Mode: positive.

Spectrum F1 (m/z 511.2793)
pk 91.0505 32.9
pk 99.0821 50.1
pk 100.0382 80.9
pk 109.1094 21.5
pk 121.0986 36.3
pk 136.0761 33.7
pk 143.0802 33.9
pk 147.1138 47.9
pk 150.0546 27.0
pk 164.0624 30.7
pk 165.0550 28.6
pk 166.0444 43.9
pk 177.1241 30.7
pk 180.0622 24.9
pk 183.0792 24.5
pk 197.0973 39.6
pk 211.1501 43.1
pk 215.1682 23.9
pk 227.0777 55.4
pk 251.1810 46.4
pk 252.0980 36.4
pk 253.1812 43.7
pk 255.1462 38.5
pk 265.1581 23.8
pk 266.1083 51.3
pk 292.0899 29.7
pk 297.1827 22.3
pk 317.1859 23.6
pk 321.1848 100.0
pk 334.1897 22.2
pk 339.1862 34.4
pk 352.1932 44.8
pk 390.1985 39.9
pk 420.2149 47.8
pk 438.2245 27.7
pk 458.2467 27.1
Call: Precursor loses C3H9NO2 to 420.2149. By mass alone: 99.0821 C6H11O+. No confident formula. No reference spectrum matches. tR 26.2 min.

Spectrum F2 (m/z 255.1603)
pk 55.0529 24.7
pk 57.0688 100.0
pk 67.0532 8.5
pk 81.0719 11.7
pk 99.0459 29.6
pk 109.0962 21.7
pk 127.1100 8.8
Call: By mass alone: 57.0688 C4H9+, 55.0529 C4H7+. Candidate ion formulas, none certain: C14H23O4+ 0.48; C15H19N4+ 0.26. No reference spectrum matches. tR 26.3 min.

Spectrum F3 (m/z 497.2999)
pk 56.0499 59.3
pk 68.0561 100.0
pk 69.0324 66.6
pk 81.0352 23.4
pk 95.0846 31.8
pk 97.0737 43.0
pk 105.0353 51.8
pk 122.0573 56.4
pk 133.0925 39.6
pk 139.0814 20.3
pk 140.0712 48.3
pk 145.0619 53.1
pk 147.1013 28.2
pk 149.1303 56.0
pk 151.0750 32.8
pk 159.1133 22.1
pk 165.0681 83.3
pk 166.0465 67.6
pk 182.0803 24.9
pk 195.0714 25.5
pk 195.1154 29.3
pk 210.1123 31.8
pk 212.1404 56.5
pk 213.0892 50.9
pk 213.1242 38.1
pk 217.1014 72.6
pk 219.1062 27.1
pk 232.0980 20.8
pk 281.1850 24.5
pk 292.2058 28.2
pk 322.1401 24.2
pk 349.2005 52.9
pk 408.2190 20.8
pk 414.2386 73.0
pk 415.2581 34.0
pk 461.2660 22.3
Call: By mass alone: 81.0352 C5H5O+, 56.0499 C3H6N+. No confident formula. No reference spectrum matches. tR 26.2 min.

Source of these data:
Organism or sample type: Streptomyces sp.
Acquired on: 6530A Q-TOF LC/MS
Study design: Extracts of environmental Streptomyces and Nocardia actinobacterial isolates from Mexico were profiled by LC-MS/MS for natural products discovery. The design is a survey of isolates without treatment groups.
Latitude and longitude as deposited: 26.59 N, 102.03 W
Data set: Mexican Actinobacterial Isolates
Accession: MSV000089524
